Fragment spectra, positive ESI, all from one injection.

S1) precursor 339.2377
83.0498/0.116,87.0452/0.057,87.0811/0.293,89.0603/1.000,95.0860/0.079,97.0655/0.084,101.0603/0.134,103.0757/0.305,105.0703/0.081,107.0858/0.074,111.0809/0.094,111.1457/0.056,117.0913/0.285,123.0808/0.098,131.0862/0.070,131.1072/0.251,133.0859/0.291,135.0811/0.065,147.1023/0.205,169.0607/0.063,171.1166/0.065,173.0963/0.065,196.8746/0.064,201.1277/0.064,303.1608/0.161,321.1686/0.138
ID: C16H35O7+; most likely C16H34O7 as [M+H]+. No structure assigned. Confidence 0.75. Elutes at 333 s.
Peak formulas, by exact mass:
- m/z 173.0963 C12H13O+
- m/z 171.1166 C13H15+
- m/z 147.1023 C7H15O3+
- m/z 135.0811 C9H11O+
- m/z 133.0859 C6H13O3+
- m/z 131.1072 C7H15O2+
- m/z 131.0862 C10H11+
- m/z 123.0808 C8H11O+
- m/z 117.0913 C6H13O2+
- m/z 111.0809 C7H11O+
- m/z 107.0858 C8H11+
- m/z 105.0703 C8H9+
- m/z 103.0757 C5H11O2+
- m/z 101.0603 C5H9O2+
- m/z 97.0655 C6H9O+
- m/z 95.0860 C7H11+
- m/z 89.0603 C4H9O2+
- m/z 87.0811 C5H11O+
- m/z 87.0452 C4H7O2+
- m/z 83.0498 C5H7O+
Possible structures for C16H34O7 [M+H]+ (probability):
- 10% COCCOCCCCCOCCOCCOCCOCCO
- 90% not listed

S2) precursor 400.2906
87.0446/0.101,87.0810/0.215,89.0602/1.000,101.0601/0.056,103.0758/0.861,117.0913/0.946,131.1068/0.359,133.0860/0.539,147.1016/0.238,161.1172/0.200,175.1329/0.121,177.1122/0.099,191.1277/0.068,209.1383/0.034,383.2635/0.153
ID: C18H42NO8+; most likely C18H38O8 as [M+NH4]+. No structure assigned. Class: Organooxygen compounds. Confidence 0.83. Elutes at 336 s.
Peak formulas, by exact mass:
- m/z 191.1277 C9H19O4+
- m/z 177.1122 C8H17O4+
- m/z 175.1329 C9H19O3+
- m/z 161.1172 C8H17O3+
- m/z 147.1016 C7H15O3+
- m/z 133.0860 C6H13O3+
- m/z 131.1068 C7H15O2+
- m/z 117.0913 C6H13O2+
- m/z 103.0758 C5H11O2+
- m/z 101.0601 C5H9O2+
- m/z 89.0602 C4H9O2+
- m/z 87.0810 C5H11O+
- m/z 87.0446 C4H7O2+

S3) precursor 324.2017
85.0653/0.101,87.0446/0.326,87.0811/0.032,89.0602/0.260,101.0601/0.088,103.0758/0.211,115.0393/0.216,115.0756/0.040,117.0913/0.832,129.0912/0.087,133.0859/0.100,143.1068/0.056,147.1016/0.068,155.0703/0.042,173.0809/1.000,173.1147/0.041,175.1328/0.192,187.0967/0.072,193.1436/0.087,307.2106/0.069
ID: C14H30NO7+; most likely C14H26O7 as [M+NH4]+. No structure assigned. Confidence 0.82. Elutes at 344 s.
Peak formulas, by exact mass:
- m/z 193.1436 C9H21O4+
- m/z 175.1328 C9H19O3+
- m/z 173.0809 C8H13O4+
- m/z 155.0703 C8H11O3+
- m/z 147.1016 C7H15O3+
- m/z 143.1068 C8H15O2+
- m/z 133.0859 C6H13O3+
- m/z 129.0912 C7H13O2+
- m/z 117.0913 C6H13O2+
- m/z 115.0393 C5H7O3+
- m/z 103.0758 C5H11O2+
- m/z 101.0601 C5H9O2+
- m/z 89.0602 C4H9O2+
- m/z 87.0446 C4H7O2+
- m/z 85.0653 C5H9O+

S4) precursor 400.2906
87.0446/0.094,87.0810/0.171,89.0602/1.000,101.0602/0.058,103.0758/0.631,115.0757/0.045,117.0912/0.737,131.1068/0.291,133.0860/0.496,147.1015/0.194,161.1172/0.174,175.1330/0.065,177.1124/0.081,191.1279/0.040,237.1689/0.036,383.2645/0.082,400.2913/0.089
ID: C18H42NO8+; most likely C18H38O8 as [M+NH4]+. No structure assigned. Class: Organooxygen compounds. Confidence 0.83. Elutes at 349 s.
Peak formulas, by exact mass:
- m/z 400.2913 C18H42NO8+ precursor
- m/z 383.2645 C18H39O8+ loss of NH3
- m/z 177.1124 C8H17O4+
- m/z 175.1330 C9H19O3+
- m/z 161.1172 C8H17O3+
- m/z 147.1015 C7H15O3+
- m/z 133.0860 C6H13O3+
- m/z 131.1068 C7H15O2+
- m/z 117.0912 C6H13O2+
- m/z 115.0757 C6H11O2+
- m/z 103.0758 C5H11O2+
- m/z 101.0602 C5H9O2+
- m/z 89.0602 C4H9O2+
- m/z 87.0810 C5H11O+
- m/z 87.0446 C4H7O2+

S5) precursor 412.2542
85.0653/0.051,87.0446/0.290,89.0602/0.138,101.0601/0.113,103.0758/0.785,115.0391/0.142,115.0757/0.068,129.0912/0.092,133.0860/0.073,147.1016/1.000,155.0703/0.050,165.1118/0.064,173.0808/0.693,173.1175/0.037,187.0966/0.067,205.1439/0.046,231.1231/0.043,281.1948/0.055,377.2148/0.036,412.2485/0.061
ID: Formula candidates: C18H38NO9+ 0.74. If right, neutral C18H34O9, [M+NH4]+. Under C18H38NO9+: assigned ions: 205.1439 C10H21O4+, 187.0966 C9H15O4+, 173.0808 C8H13O4+, 165.1118 C7H17O4+, 155.0703 C8H11O3+, 147.1016 C7H15O3+, 133.0860 C6H13O3+, 129.0912 C7H13O2+, 115.0757 C6H11O2+, 115.0391 C5H7O3+, 103.0758 C5H11O2+, 101.0601 C5H9O2+, 89.0602 C4H9O2+, 87.0446 C4H7O2+, 85.0653 C5H9O+. Elutes at 355 s.

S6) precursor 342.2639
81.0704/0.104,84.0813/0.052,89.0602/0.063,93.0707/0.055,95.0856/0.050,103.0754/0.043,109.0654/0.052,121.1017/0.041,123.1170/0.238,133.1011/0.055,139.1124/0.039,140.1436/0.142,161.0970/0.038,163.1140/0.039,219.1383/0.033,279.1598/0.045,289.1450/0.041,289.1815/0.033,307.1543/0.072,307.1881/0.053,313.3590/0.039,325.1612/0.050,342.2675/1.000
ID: Formula candidates: C19H36NO4+ 0.81. Under C19H36NO4+: fragment formulas: 161.0970 C11H13O+, 140.1436 C9H18N+, 139.1124 C9H15O+, 133.1011 C10H13+, 123.1170 C9H15+, 121.1017 C9H13+, 109.0654 C7H9O+, 103.0754 C5H11O2+, 95.0856 C7H11+, 93.0707 C7H9+, 84.0813 C5H10N+, 81.0704 C6H9+. Elutes at 357 s.

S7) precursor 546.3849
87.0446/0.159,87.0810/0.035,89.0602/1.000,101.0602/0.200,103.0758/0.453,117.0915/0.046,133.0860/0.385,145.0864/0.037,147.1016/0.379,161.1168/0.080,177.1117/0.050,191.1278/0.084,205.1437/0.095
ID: Best ion formula, uncertain: C25H56NO11+. Class: Organooxygen compounds. Confidence 0.61. Elutes at 359 s.
Peak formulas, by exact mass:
- m/z 205.1437 C10H21O4+
- m/z 191.1278 C9H19O4+
- m/z 161.1168 C8H17O3+
- m/z 147.1016 C7H15O3+
- m/z 133.0860 C6H13O3+
- m/z 117.0915 C6H13O2+
- m/z 103.0758 C5H11O2+
- m/z 101.0602 C5H9O2+
- m/z 89.0602 C4H9O2+
- m/z 87.0446 C4H7O2+
Possible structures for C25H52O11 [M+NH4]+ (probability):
- 24% CCCCOCCOCCOCCOCCOCCOCCOCCOCCOCCOCCOC
- 76% not listed

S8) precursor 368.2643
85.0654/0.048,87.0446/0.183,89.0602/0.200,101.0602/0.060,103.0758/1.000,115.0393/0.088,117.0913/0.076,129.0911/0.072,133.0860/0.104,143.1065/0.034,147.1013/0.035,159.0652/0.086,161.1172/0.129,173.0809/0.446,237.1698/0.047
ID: C17H38NO7+; most likely C17H34O7 as [M+NH4]+. No structure assigned. Confidence 0.89. Elutes at 359 s.
Peak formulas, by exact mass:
- m/z 237.1698 C11H25O5+
- m/z 173.0809 C8H13O4+
- m/z 161.1172 C8H17O3+
- m/z 159.0652 C7H11O4+
- m/z 133.0860 C6H13O3+
- m/z 129.0911 C7H13O2+
- m/z 117.0913 C6H13O2+
- m/z 115.0393 C5H7O3+
- m/z 103.0758 C5H11O2+
- m/z 101.0602 C5H9O2+
- m/z 89.0602 C4H9O2+
- m/z 87.0446 C4H7O2+
- m/z 85.0654 C5H9O+

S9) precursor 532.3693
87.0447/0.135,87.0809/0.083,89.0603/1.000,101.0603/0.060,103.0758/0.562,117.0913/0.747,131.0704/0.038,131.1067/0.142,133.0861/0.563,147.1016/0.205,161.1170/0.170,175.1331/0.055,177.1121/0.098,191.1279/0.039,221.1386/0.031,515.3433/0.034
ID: C24H54NO11+; most likely C24H50O11 as [M+NH4]+. No structure assigned. Class: Organooxygen compounds. A better scan would help confirm this. Confidence 0.87. Elutes at 361 s.
Peak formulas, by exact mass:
- m/z 177.1121 C8H17O4+
- m/z 175.1331 C9H19O3+
- m/z 161.1170 C8H17O3+
- m/z 147.1016 C7H15O3+
- m/z 133.0861 C6H13O3+
- m/z 131.1067 C7H15O2+
- m/z 117.0913 C6H13O2+
- m/z 103.0758 C5H11O2+
- m/z 101.0603 C5H9O2+
- m/z 89.0603 C4H9O2+
- m/z 87.0809 C5H11O+
- m/z 87.0447 C4H7O2+

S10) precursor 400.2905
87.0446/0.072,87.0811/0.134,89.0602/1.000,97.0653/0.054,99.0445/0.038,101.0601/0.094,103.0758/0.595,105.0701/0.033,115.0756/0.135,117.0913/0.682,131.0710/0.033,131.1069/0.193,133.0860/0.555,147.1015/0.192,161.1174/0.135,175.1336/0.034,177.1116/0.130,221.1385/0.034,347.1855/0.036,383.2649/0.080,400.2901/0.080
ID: C18H42NO8+; most likely C18H38O8 as [M+NH4]+. No structure assigned. Class: Organooxygen compounds. Confidence 0.82. Elutes at 361 s.
Peak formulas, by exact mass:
- m/z 400.2901 C18H42NO8+ precursor
- m/z 383.2649 C18H39O8+ loss of NH3
- m/z 161.1174 C8H17O3+
- m/z 147.1015 C7H15O3+
- m/z 133.0860 C6H13O3+
- m/z 131.1069 C7H15O2+
- m/z 117.0913 C6H13O2+
- m/z 115.0756 C6H11O2+
- m/z 103.0758 C5H11O2+
- m/z 101.0601 C5H9O2+
- m/z 97.0653 C6H9O+
- m/z 89.0602 C4H9O2+
- m/z 87.0811 C5H11O+
- m/z 87.0446 C4H7O2+

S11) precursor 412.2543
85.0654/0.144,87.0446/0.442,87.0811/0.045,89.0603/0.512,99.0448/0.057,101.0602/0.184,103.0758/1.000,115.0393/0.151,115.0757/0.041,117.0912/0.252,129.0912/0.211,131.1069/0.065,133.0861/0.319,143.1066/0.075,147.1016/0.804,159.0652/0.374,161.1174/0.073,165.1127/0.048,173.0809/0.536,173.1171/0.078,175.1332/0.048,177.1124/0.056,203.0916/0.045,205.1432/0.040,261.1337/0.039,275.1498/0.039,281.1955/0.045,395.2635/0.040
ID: Formula candidates: C18H38NO9+ 0.72. If right, neutral C18H34O9, [M+NH4]+. Under C18H38NO9+: main product ions: 203.0916 C9H15O5+, 177.1124 C8H17O4+, 175.1332 C9H19O3+, 173.1171 C9H17O3+, 173.0809 C8H13O4+, 165.1127 C7H17O4+, 161.1174 C8H17O3+, 159.0652 C7H11O4+, 147.1016 C7H15O3+, 143.1066 C8H15O2+, 133.0861 C6H13O3+, 131.1069 C7H15O2+, 129.0912 C7H13O2+, 117.0912 C6H13O2+, 115.0757 C6H11O2+, 115.0393 C5H7O3+, 103.0758 C5H11O2+, 101.0602 C5H9O2+, 99.0448 C5H7O2+, 89.0603 C4H9O2+, 87.0811 C5H11O+, 87.0446 C4H7O2+, 85.0654 C5H9O+. Elutes at 368 s.

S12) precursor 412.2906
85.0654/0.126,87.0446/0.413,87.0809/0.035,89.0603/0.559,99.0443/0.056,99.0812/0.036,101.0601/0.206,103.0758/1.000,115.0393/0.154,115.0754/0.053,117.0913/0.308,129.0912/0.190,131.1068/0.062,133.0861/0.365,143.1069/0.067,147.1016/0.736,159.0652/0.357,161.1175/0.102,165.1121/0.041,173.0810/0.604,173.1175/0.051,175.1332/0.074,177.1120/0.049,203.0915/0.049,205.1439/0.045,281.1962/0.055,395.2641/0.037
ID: C19H42NO8+; most likely C19H38O8 as [M+NH4]+. No structure assigned. Confidence 0.85. Elutes at 369 s.
Peak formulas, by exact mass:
- m/z 281.1962 C13H29O6+
- m/z 205.1439 C10H21O4+
- m/z 203.0915 C9H15O5+
- m/z 177.1120 C8H17O4+
- m/z 175.1332 C9H19O3+
- m/z 173.1175 C9H17O3+
- m/z 173.0810 C8H13O4+
- m/z 165.1121 C7H17O4+
- m/z 161.1175 C8H17O3+
- m/z 159.0652 C7H11O4+
- m/z 147.1016 C7H15O3+
- m/z 143.1069 C8H15O2+
- m/z 133.0861 C6H13O3+
- m/z 131.1068 C7H15O2+
- m/z 129.0912 C7H13O2+
- m/z 117.0913 C6H13O2+
- m/z 115.0754 C6H11O2+
- m/z 115.0393 C5H7O3+
- m/z 103.0758 C5H11O2+
- m/z 101.0601 C5H9O2+
- m/z 99.0443 C5H7O2+
- m/z 89.0603 C4H9O2+
- m/z 87.0446 C4H7O2+
- m/z 85.0654 C5H9O+

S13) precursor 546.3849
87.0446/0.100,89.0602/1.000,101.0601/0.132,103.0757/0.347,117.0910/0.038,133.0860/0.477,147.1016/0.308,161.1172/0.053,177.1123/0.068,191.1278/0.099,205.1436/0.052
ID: Best ion formula, uncertain: C25H56NO11+. Class: Organooxygen compounds. Confidence 0.61. Elutes at 371 s.
Peak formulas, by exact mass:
- m/z 205.1436 C10H21O4+
- m/z 191.1278 C9H19O4+
- m/z 177.1123 C8H17O4+
- m/z 161.1172 C8H17O3+
- m/z 147.1016 C7H15O3+
- m/z 133.0860 C6H13O3+
- m/z 103.0757 C5H11O2+
- m/z 101.0601 C5H9O2+
- m/z 89.0602 C4H9O2+
- m/z 87.0446 C4H7O2+
Possible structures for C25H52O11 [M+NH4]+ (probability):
- 24% CCCCOCCOCCOCCOCCOCCOCCOCCOCCOCCOCCOC
- 76% not listed

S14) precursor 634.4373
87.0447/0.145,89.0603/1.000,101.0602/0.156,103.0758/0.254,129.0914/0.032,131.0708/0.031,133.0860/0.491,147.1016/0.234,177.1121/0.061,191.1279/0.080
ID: C29H64NO13+; most likely C29H60O13 as [M+NH4]+. No structure assigned. Class: Organooxygen compounds. Confidence 0.87. Elutes at 375 s.
Peak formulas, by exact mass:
- m/z 191.1279 C9H19O4+
- m/z 177.1121 C8H17O4+
- m/z 147.1016 C7H15O3+
- m/z 133.0860 C6H13O3+
- m/z 103.0758 C5H11O2+
- m/z 101.0602 C5H9O2+
- m/z 89.0603 C4H9O2+
- m/z 87.0447 C4H7O2+
Possible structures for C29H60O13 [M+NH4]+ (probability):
- 14% CCCCOCCOCCOCCOCCOCCOCCOCCOCCOCCOCCOCCOCCOC
- 86% not listed

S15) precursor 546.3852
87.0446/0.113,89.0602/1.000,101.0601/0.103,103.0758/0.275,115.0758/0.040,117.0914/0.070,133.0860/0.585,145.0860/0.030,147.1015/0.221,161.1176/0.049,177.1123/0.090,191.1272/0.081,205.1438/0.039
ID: Best ion formula, uncertain: C25H56NO11+. Confidence 0.61. Elutes at 377 s.
Peak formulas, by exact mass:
- m/z 177.1123 C8H17O4+
- m/z 161.1176 C8H17O3+
- m/z 147.1015 C7H15O3+
- m/z 133.0860 C6H13O3+
- m/z 117.0914 C6H13O2+
- m/z 115.0758 C6H11O2+
- m/z 103.0758 C5H11O2+
- m/z 101.0601 C5H9O2+
- m/z 89.0602 C4H9O2+
- m/z 87.0446 C4H7O2+
Possible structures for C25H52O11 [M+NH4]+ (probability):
- 24% CCCCOCCOCCOCCOCCOCCOCCOCCOCCOCCOCCOC
- 76% not listed

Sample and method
Source given for the study: environmental samples
Acquired on: Q Exactive
Preparation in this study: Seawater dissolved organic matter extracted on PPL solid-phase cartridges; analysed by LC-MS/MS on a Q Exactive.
Sample: material: seawater dissolved organic matter (PPL extract); setting: coastal survey (MBHUI); extract: PPL solid phase extraction
Study: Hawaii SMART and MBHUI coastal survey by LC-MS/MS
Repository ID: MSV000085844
